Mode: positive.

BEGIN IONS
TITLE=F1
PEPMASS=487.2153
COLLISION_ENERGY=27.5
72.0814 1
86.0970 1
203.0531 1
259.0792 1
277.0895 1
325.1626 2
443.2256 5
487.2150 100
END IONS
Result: Neutral losses: CO2 to 443.2256, C6H10O5 to 325.1626. Small ions: 86.0970 C5H12N+. Possible markers: 86.0970 (leucine or isoleucine immonium).

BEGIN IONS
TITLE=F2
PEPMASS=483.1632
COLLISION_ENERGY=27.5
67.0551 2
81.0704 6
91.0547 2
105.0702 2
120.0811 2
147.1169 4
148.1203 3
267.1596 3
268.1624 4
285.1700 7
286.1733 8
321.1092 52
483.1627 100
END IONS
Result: C24H28NaO9+; most likely C24H28O9 as [M+Na]+. No structure assigned. Confidence 0.78.
Peak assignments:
- 67.0551 C5H7+
- 81.0704 C6H9+
- 91.0547 C7H7+
- 105.0702 C8H9+
- 147.1169 C11H15+
- 267.1596 C15H23O4+
- 321.1092 C18H18NaO4+
- 483.1627 C24H28NaO9+ (precursor)

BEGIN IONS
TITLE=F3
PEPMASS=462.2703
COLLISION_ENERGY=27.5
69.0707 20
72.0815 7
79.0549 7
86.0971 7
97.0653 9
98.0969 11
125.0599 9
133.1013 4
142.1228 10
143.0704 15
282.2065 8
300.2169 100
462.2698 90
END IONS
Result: Neutral losses: C6H10O5 to 300.2169. Formula candidates: C22H40NO9+ (score 0.67, explains 69%). If C22H40NO9+: main product ions: 300.2169 C16H30NO4+, 282.2065 C16H28NO3+, 143.0704 C7H11O3+, 133.1013 C10H13+, 125.0599 C7H9O2+, 97.0653 C6H9O+, 79.0549 C6H7+, 69.0707 C5H9+.

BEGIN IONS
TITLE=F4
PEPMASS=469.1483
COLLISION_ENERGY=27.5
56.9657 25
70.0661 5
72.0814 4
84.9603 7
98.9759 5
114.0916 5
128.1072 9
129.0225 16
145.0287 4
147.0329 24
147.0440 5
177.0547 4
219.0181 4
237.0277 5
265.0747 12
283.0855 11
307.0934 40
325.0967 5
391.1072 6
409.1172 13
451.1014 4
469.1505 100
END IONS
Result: Small ions: 128.1072 C7H14NO+, 114.0916 C6H12NO+.

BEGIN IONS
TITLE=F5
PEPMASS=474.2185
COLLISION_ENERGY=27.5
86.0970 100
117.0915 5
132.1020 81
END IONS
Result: Small ions: 132.1020 C6H14NO2+, 117.0915 C6H13O2+, 86.0970 C5H12N+. Possible markers: 86.0970 (leucine or isoleucine immonium). Formula candidates: C18H36NO13+ (score 0.88, explains 80%).

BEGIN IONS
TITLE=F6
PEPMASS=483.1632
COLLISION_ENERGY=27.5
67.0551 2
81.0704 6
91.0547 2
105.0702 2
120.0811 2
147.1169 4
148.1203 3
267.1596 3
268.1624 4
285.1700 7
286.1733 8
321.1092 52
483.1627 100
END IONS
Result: C24H28NaO9+; most likely C24H28O9 as [M+Na]+. No structure assigned. Confidence 0.78.
Peak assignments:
- 67.0551 C5H7+
- 81.0704 C6H9+
- 91.0547 C7H7+
- 105.0702 C8H9+
- 147.1169 C11H15+
- 267.1596 C15H23O4+
- 321.1092 C18H18NaO4+
- 483.1627 C24H28NaO9+ (precursor)

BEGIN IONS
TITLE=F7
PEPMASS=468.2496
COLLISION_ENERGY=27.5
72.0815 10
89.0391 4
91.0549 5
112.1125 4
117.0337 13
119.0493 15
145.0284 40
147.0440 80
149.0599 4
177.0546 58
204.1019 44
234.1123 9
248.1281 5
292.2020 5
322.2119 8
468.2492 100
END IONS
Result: Tentatively COc1cc(C=CC(=O)NCCCNCCCCNC(=O)C=Cc2ccc(O)cc2)ccc1O or a related isomer (C26H33N3O5, [M+H]+). Class: Cinnamic acids and derivatives. Confidence 0.52.
Peak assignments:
- 72.0815 C4H10N+
- 89.0391 C7H5+
- 91.0549 C7H7+
- 112.1125 C7H14N+
- 117.0337 C8H5O+
- 119.0493 C8H7O+
- 145.0284 C9H5O2+
- 147.0440 C9H7O2+
- 149.0599 C9H9O2+
- 177.0546 C10H9O3+
- 204.1019 C12H14NO2+
- 234.1123 C13H16NO3+
- 248.1281 C14H18NO3+
- 292.2020 C16H26N3O2+
- 322.2119 C17H28N3O3+
- 468.2492 C26H34N3O5+ (precursor)
Candidates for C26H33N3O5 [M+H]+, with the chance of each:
- 18% COc1cc(C=CC(=O)N(CCCCN)CCCNC(=O)C=Cc2ccc(O)cc2)ccc1O
- 10% COc1cc(C=CC(=O)NCCCN(CCCCN)C(=O)C=Cc2ccc(O)cc2)ccc1O
- 4% COc1cc(C=CC(=O)NCCCCNCCCNC(=O)C=Cc2ccc(O)cc2)ccc1O
- 4% COc1cc(C=CC(=O)NCCCNCCCCNC(=O)C=Cc2ccc(O)cc2)ccc1O
- 64% something else

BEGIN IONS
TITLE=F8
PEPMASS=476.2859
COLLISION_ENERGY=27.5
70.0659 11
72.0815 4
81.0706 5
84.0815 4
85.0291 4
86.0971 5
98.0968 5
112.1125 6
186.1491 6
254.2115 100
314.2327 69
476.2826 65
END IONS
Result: Neutral losses: C6H10O5 to 314.2327. Formula candidates: C23H42NO9+ (score 0.66, explains 62%). If C23H42NO9+: peaks explained: 314.2327 C17H32NO4+, 254.2115 C15H28NO2+, 186.1491 C10H20NO2+, 85.0291 C4H5O2+, 81.0706 C6H9+.

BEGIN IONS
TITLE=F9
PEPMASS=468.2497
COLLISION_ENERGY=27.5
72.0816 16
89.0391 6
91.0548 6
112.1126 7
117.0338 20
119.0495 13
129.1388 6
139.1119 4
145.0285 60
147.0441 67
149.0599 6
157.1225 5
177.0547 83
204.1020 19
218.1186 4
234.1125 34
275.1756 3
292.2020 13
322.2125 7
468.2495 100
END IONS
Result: Tentatively COc1cc(C=CC(=O)NCCCNCCCCNC(=O)C=Cc2ccc(O)cc2)ccc1O or a related isomer (C26H33N3O5, [M+H]+). Confidence 0.52.
Peak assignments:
- 72.0816 C4H10N+
- 89.0391 C7H5+
- 91.0548 C7H7+
- 112.1126 C7H14N+
- 117.0338 C8H5O+
- 119.0495 C8H7O+
- 129.1388 C7H17N2+
- 139.1119 C9H15O+
- 145.0285 C9H5O2+
- 147.0441 C9H7O2+
- 149.0599 C9H9O2+
- 157.1225 C9H17O2+
- 177.0547 C10H9O3+
- 204.1020 C12H14NO2+
- 218.1186 C13H16NO2+
- 234.1125 C13H16NO3+
- 275.1756 C16H23N2O2+
- 292.2020 C16H26N3O2+
- 322.2125 C17H28N3O3+
- 468.2495 C26H34N3O5+ (precursor)
Candidates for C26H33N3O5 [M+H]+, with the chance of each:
- 18% COc1cc(C=CC(=O)N(CCCCN)CCCNC(=O)C=Cc2ccc(O)cc2)ccc1O
- 10% COc1cc(C=CC(=O)NCCCN(CCCCN)C(=O)C=Cc2ccc(O)cc2)ccc1O
- 4% COc1cc(C=CC(=O)NCCCCNCCCNC(=O)C=Cc2ccc(O)cc2)ccc1O
- 4% COc1cc(C=CC(=O)NCCCNCCCCNC(=O)C=Cc2ccc(O)cc2)ccc1O
- 64% something else

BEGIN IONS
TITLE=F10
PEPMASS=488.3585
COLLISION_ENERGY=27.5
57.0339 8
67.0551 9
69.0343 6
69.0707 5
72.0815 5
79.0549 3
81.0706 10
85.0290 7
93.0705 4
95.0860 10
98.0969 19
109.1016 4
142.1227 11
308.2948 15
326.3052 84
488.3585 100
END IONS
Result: Tentative composition C26H50NO7+. Confidence 0.78.
Peak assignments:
- 57.0339 C3H5O+
- 67.0551 C5H7+
- 69.0343 C4H5O+
- 69.0707 C5H9+
- 72.0815 C4H10N+
- 79.0549 C6H7+
- 81.0706 C6H9+
- 85.0290 C4H5O2+
- 93.0705 C7H9+
- 95.0860 C7H11+
- 98.0969 C6H12N+
- 109.1016 C8H13+
- 142.1227 C8H16NO+
- 308.2948 C20H38NO+
- 326.3052 C20H40NO2+
- 488.3585 C26H50NO7+ (precursor)

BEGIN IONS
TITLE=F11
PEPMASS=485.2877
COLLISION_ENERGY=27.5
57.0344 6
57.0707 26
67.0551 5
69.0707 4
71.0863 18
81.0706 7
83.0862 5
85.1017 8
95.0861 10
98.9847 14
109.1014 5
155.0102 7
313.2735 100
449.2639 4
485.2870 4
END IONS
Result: Tentatively the lipid LPG 16:0 (C22H45O9P, [M+H]+). Confidence 0.67.
Peak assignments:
- 57.0344 C3H5O+
- 57.0707 C4H9+
- 67.0551 C5H7+
- 69.0707 C5H9+
- 71.0863 C5H11+
- 81.0706 C6H9+
- 83.0862 C6H11+
- 85.1017 C6H13+
- 95.0861 C7H11+
- 98.9847 H4O4P+
- 109.1014 C8H13+
- 155.0102 C3H8O5P+
- 313.2735 C19H37O3+
- 485.2870 C22H46O9P+ (precursor)

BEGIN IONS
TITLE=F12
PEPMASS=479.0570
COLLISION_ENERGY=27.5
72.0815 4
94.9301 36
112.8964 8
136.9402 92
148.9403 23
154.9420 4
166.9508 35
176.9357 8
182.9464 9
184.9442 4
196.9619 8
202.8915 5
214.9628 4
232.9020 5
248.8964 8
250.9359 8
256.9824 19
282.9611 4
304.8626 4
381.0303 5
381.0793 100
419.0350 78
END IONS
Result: Reads as inorganic or metal-containing ion. Confidence 0.80.

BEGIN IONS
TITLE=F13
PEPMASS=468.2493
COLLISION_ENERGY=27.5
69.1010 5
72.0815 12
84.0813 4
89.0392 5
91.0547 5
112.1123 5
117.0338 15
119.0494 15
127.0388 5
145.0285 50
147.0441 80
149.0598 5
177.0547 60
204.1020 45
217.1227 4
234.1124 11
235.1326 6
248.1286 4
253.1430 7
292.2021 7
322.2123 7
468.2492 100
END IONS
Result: Tentatively COc1cc(C=CC(=O)NCCCNCCCCNC(=O)C=Cc2ccc(O)cc2)ccc1O or a related isomer (C26H33N3O5, [M+H]+). Confidence 0.52.
Peak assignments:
- 72.0815 C4H10N+
- 84.0813 C5H10N+
- 89.0392 C7H5+
- 91.0547 C7H7+
- 112.1123 C7H14N+
- 117.0338 C8H5O+
- 119.0494 C8H7O+
- 127.0388 C6H7O3+
- 145.0285 C9H5O2+
- 147.0441 C9H7O2+
- 149.0598 C9H9O2+
- 177.0547 C10H9O3+
- 204.1020 C12H14NO2+
- 217.1227 C14H17O2+
- 234.1124 C13H16NO3+
- 235.1326 C14H19O3+
- 248.1286 C14H18NO3+
- 253.1430 C14H21O4+
- 292.2021 C16H26N3O2+
- 322.2123 C17H28N3O3+
- 468.2492 C26H34N3O5+ (precursor)
Candidates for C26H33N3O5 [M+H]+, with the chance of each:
- 18% COc1cc(C=CC(=O)N(CCCCN)CCCNC(=O)C=Cc2ccc(O)cc2)ccc1O
- 10% COc1cc(C=CC(=O)NCCCN(CCCCN)C(=O)C=Cc2ccc(O)cc2)ccc1O
- 4% COc1cc(C=CC(=O)NCCCCNCCCNC(=O)C=Cc2ccc(O)cc2)ccc1O
- 4% COc1cc(C=CC(=O)NCCCNCCCCNC(=O)C=Cc2ccc(O)cc2)ccc1O
- 64% something else

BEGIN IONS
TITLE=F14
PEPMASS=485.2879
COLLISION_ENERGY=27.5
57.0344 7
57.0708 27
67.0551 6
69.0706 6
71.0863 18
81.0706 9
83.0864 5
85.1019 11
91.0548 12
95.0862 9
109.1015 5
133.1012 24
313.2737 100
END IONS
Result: Tentatively the lipid LPG 16:0 (C22H45O9P, [M+H]+). Confidence 0.65.
Peak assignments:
- 57.0344 C3H5O+
- 57.0708 C4H9+
- 67.0551 C5H7+
- 69.0706 C5H9+
- 71.0863 C5H11+
- 81.0706 C6H9+
- 83.0864 C6H11+
- 85.1019 C6H13+
- 91.0548 C7H7+
- 95.0862 C7H11+
- 109.1015 C8H13+
- 133.1012 C10H13+
- 313.2737 C19H37O3+

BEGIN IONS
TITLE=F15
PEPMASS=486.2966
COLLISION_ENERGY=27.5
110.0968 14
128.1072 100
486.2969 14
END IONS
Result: Tentative composition C27H40N3O5+. Confidence 0.74.
Peak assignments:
- 110.0968 C7H12N+
- 128.1072 C7H14NO+
- 486.2969 C27H40N3O5+ (precursor)

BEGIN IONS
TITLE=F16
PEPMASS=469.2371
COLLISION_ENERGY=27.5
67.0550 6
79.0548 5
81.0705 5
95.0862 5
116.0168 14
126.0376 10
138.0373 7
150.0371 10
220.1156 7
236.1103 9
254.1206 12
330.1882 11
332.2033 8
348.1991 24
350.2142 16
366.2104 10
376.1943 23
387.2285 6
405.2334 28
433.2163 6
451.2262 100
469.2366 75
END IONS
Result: Tentative composition C23H37N2O6S+. Confidence 0.59.
Peak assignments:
- 67.0550 C5H7+
- 79.0548 C6H7+
- 81.0705 C6H9+
- 95.0862 C7H11+
- 116.0168 C4H6NOS+
- 126.0376 C6H8NS+
- 138.0373 C7H8NS+
- 150.0371 C8H8NS+
- 220.1156 C13H18NS+
- 236.1103 C13H18NOS+
- 254.1206 C13H20NO2S+
- 330.1882 C20H28NOS+
- 348.1991 C20H30NO2S+
- 350.2142 C20H32NO2S+
- 366.2104 C20H32NO3S+
- 376.1943 C21H30NO3S+ (C2H7NO3 lost)
- 387.2285 C22H31N2O4+ (CH6O2S lost)
- 433.2163 C23H33N2O4S+ (2 H2O lost)
- 451.2262 C23H35N2O5S+ (H2O lost)
- 469.2366 C23H37N2O6S+ (precursor)

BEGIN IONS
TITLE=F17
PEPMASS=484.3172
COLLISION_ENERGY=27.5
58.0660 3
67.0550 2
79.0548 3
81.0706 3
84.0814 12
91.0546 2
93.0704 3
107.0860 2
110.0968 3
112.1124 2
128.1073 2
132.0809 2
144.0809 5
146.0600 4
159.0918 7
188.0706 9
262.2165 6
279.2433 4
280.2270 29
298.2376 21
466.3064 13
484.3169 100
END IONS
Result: C28H42N3O4+; most likely C28H41N3O4 as [M+H]+. No structure assigned. Class: Carboxylic acids and derivatives. Confidence 0.71.
Peak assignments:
- 58.0660 C3H8N+
- 67.0550 C5H7+
- 79.0548 C6H7+
- 81.0706 C6H9+
- 84.0814 C5H10N+
- 91.0546 C7H7+
- 93.0704 C7H9+
- 107.0860 C8H11+
- 110.0968 C7H12N+
- 112.1124 C7H14N+
- 128.1073 C7H14NO+
- 132.0809 C9H10N+
- 144.0809 C10H10N+
- 146.0600 C9H8NO+
- 159.0918 C10H11N2+
- 188.0706 C11H10NO2+
- 262.2165 C17H28NO+
- 279.2433 C17H31N2O+
- 280.2270 C17H30NO2+
- 298.2376 C17H32NO3+
- 466.3064 C28H40N3O3+ (H2O lost)
- 484.3169 C28H42N3O4+ (precursor)

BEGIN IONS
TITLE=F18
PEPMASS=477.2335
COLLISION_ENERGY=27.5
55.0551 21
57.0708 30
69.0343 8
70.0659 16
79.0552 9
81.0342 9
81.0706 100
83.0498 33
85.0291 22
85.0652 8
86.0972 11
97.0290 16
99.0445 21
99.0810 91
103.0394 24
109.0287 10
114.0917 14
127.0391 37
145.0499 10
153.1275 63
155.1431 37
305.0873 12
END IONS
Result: Neutral losses: C12H20O10 to 153.1275. Small ions: 155.1431 C10H19O+, 153.1275 C10H17O+, 145.0499 C6H9O4+, 127.0391 C6H7O3+, 114.0917 C6H12NO+, 109.0287 C6H5O2+, 103.0394 C4H7O3+, 99.0810 C6H11O+, 99.0445 C5H7O2+, 97.0290 C5H5O2+, 85.0652 C5H9O+.

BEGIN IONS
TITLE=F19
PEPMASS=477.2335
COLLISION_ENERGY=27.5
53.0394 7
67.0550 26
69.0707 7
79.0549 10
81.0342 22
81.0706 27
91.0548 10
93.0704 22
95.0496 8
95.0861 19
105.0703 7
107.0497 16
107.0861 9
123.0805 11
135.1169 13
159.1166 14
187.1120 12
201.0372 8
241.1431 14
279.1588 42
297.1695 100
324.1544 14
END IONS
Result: Tentatively the lipid MGMG 13:3;O2 (C22H36O11, [M+H]+). Confidence 0.50.
Peak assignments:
- 53.0394 C4H5+
- 67.0550 C5H7+
- 69.0707 C5H9+
- 79.0549 C6H7+
- 81.0342 C5H5O+
- 81.0706 C6H9+
- 91.0548 C7H7+
- 93.0704 C7H9+
- 95.0496 C6H7O+
- 95.0861 C7H11+
- 105.0703 C8H9+
- 107.0497 C7H7O+
- 107.0861 C8H11+
- 123.0805 C8H11O+
- 135.1169 C10H15+
- 159.1166 C12H15+
- 187.1120 C13H15O+
- 241.1431 C13H21O4+
- 279.1588 C16H23O4+
- 297.1695 C16H25O5+

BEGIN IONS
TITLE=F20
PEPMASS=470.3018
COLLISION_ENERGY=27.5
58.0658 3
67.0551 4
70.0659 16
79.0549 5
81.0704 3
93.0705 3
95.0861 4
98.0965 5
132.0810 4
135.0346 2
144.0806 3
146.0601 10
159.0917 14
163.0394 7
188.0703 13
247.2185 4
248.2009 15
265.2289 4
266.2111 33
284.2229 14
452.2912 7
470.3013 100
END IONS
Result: C27H40N3O4+; most likely C27H39N3O4 as [M+H]+. No structure assigned. Class: Carboxylic acids and derivatives. Confidence 0.74.
Peak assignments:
- 58.0658 C3H8N+
- 67.0551 C5H7+
- 70.0659 C4H8N+
- 79.0549 C6H7+
- 81.0704 C6H9+
- 93.0705 C7H9+
- 95.0861 C7H11+
- 98.0965 C6H12N+
- 132.0810 C9H10N+
- 144.0806 C10H10N+
- 146.0601 C9H8NO+
- 159.0917 C10H11N2+
- 163.0394 C9H7O3+
- 188.0703 C11H10NO2+
- 248.2009 C16H26NO+
- 266.2111 C16H28NO2+
- 284.2229 C16H30NO3+
- 452.2912 C27H38N3O3+ (H2O lost)
- 470.3013 C27H40N3O4+ (precursor)

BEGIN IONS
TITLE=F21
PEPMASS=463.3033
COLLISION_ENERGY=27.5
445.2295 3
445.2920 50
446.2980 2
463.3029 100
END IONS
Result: Formula candidates: C25H44NaO6+ (score 0.79, explains 56%). The first would be C25H44O6 as [M+Na]+.

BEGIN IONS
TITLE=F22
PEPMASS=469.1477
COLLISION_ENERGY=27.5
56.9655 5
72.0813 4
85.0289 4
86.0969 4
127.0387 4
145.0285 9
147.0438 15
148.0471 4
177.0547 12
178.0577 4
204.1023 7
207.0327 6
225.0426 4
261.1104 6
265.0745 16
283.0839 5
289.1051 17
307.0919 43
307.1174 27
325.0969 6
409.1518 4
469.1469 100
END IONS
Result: Small ions: 127.0387 C6H7O3+, 86.0969 C5H12N+, 85.0289 C4H5O2+, 72.0813 C4H10N+.

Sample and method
Organism listed for the study: Pinellia ternata
Instrument: Q Exactive
Project: Reference metabolome of Pinellia ternata, several tissues, redundant spectra removed
